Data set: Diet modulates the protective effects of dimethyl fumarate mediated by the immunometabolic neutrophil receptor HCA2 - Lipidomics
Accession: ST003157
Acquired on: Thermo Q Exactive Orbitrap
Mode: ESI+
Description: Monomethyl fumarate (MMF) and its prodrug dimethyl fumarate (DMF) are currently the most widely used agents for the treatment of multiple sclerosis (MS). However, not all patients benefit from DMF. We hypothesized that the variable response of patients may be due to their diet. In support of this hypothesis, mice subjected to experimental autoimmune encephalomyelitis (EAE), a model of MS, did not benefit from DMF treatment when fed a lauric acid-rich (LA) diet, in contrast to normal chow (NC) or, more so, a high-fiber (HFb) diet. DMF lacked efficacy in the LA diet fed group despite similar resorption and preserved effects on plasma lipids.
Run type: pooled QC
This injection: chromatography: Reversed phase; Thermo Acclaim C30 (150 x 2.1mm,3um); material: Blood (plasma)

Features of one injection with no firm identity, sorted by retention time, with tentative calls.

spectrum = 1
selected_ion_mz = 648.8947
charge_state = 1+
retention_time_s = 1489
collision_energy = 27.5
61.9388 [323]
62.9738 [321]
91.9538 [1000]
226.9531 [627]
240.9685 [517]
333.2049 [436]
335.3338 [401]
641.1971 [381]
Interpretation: Reads as salt cluster ion (C10H11O18Na10+).

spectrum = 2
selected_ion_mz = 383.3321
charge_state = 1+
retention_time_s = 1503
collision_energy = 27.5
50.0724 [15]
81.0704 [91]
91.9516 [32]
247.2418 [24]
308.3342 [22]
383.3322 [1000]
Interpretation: Ion formula C27H43O+; adduct and structure open. Class: Steroids and steroid derivatives. This scan alone may not settle the call.
Annotated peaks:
  m/z 81.0704 C6H9+
  m/z 247.2418 C18H31+
  m/z 383.3322 C27H43O+ precursor
Structure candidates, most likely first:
  0.29 7-Oxocholesterol, CC(C)CCCC(C)C1CCC2C3C(=O)C=C4CC(O)CCC4(C)C3CCC12C as [M+H-H2O]+
  0.05 CC(C)CCCC(C)C1CCC2C3=CC=C4CC(O)CCC4(C)C3=CCC21C as [M+H]+
  0.04 20,22-dihydroxycholesterol, CC(C)CCC(O)C(C)(O)C1CCC2C3CC=C4CC(O)CCC4(C)C3CCC21C as [M+H-2H2O]+
  0.62 something else

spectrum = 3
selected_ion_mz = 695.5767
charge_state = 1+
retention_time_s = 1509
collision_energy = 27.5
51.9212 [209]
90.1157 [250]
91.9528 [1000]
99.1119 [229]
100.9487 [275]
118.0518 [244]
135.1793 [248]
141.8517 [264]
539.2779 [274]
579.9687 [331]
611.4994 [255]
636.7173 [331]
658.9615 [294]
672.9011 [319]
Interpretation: Reads as inorganic or metal-containing ion.

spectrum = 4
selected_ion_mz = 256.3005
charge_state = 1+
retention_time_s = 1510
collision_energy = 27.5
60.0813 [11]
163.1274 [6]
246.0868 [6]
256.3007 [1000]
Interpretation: Ion formula C17H38N+; adduct and structure open.

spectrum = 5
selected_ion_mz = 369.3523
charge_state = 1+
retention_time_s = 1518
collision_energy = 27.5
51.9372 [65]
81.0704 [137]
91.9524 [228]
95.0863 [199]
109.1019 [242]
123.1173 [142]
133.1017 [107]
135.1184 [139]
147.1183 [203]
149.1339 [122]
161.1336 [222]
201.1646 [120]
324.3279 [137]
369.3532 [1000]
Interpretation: Tentatively 5-beta-cholestan-3-beta,6-beta-diol, CC(C)CCCC(C)C1CCC2C3CC(O)C4CC(O)CCC4(C)C3CCC12C or a related isomer (C27H48O2, [M+H-2H2O]+). Class: Steroids and steroid derivatives.
Annotated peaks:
  m/z 81.0704 C6H9+
  m/z 95.0863 C7H11+
  m/z 109.1019 C8H13+
  m/z 123.1173 C9H15+
  m/z 133.1017 C10H13+
  m/z 135.1184 C10H15+
  m/z 147.1183 C11H15+
  m/z 149.1339 C11H17+
  m/z 161.1336 C12H17+
  m/z 201.1646 C15H21+
  m/z 369.3532 C27H45+ precursor

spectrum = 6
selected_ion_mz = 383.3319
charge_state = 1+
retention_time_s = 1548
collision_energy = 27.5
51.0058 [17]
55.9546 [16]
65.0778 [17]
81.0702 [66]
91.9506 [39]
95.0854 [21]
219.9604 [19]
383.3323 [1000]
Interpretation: Ion formula probably C27H43O+.

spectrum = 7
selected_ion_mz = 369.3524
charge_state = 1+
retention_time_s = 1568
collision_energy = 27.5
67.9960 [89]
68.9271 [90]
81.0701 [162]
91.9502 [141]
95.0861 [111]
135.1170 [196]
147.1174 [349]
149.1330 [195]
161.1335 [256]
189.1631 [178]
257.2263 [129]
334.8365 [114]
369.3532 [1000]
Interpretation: Ion formula probably C27H45+.
Annotated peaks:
  m/z 81.0701 C6H9+
  m/z 95.0861 C7H11+
  m/z 135.1170 C10H15+
  m/z 147.1174 C11H15+
  m/z 149.1330 C11H17+
  m/z 161.1335 C12H17+
  m/z 257.2263 C19H29+
  m/z 369.3532 C27H45+ precursor
Structure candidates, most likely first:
  0.08 CC(C)=CCCC(C)C1CCC2C3CC=C4CCCCC4(C)C3CCC12C as [M+H]+
  0.06 Cholesterol, CC(C)CCCC(C)C1CCC2C3CC=C4CC(O)CCC4(C)C3CCC12C as [M+H-H2O]+
  0.04 C=CC(C(C)C)C(C)C1CCC2C3CC=C4CCCCC4(C)C3CCC12C as [M+H]+
  0.82 something else

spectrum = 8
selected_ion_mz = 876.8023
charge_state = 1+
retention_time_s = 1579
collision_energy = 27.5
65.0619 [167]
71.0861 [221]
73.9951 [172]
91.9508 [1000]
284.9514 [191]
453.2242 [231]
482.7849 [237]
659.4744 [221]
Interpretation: Ion formula probably C55H106NO6+. This scan alone may not settle the call. Some main peaks are unassigned, so the spectrum may be mixed.

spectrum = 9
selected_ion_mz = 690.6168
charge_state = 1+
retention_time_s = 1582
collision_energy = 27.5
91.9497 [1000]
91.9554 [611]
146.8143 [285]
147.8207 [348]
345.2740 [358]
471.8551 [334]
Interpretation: Reads as inorganic or metal-containing ion.

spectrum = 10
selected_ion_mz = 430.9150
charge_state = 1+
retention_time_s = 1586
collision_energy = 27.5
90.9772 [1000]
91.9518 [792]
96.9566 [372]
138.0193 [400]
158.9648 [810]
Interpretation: Reads as inorganic or metal-containing ion.

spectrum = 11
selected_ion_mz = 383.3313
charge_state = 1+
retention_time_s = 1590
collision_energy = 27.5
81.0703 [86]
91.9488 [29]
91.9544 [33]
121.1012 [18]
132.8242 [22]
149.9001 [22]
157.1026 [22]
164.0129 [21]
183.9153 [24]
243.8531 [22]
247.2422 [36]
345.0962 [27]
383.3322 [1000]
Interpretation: Low-mass fragments fit 157.1026 C12H13+, 121.1012 C9H13+, 81.0703 C6H9+. Formula: undetermined. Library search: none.

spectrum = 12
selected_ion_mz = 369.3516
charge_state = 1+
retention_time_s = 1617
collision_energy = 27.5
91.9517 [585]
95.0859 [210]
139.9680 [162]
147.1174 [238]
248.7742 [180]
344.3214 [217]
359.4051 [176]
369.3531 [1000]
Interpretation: Ion formula probably C27H45+. This scan alone may not settle the call.

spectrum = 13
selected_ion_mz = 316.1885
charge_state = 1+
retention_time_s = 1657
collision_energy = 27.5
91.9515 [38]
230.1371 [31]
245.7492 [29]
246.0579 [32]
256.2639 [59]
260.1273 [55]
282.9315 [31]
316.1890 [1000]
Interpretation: Ion formula probably C17H27NNaO3+. This scan alone may not settle the call.

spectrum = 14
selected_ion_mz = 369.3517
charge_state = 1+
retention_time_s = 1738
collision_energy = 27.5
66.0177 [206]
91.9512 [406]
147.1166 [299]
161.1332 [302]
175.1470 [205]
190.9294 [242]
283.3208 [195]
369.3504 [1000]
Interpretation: Ion formula C27H45+; adduct and structure open. This scan alone may not settle the call.

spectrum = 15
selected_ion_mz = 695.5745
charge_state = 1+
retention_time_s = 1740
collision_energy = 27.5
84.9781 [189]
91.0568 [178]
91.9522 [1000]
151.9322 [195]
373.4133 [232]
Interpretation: Reads as inorganic or metal-containing ion.

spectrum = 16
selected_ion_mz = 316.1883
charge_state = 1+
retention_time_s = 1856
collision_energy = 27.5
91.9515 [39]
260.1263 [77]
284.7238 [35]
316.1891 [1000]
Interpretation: Ion formula probably C17H27NNaO3+.
Annotated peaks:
  m/z 260.1263 C13H19NNaO3+
  m/z 316.1891 C17H27NNaO3+ precursor

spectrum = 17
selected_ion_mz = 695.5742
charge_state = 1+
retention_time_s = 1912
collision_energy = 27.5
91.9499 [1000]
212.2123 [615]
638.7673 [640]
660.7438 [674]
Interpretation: Reads as inorganic or metal-containing ion.

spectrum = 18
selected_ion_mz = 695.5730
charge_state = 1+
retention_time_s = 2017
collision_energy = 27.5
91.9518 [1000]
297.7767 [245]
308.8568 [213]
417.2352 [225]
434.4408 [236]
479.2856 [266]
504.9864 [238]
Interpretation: Reads as inorganic or metal-containing ion.

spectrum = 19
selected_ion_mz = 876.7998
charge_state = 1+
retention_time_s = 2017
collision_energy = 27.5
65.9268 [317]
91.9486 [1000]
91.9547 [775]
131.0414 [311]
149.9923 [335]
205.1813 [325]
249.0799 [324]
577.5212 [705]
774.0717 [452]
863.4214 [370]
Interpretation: Ion formula probably C55H106NO6+. Some main peaks are unassigned, so the spectrum may be mixed.

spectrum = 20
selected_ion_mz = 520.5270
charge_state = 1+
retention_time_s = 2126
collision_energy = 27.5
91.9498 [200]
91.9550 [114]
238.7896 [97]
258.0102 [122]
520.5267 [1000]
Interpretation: Reads as inorganic or metal-containing ion.

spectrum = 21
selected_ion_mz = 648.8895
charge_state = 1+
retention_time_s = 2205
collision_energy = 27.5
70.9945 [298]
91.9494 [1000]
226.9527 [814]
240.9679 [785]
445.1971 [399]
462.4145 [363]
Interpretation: Reads as salt cluster ion (C10H11O18Na10+).

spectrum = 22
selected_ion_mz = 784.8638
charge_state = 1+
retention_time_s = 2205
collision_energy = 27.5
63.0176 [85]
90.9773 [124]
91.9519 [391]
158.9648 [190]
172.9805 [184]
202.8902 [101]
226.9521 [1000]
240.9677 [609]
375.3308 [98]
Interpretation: Reads as salt cluster ion (C12H13O22Na12+).
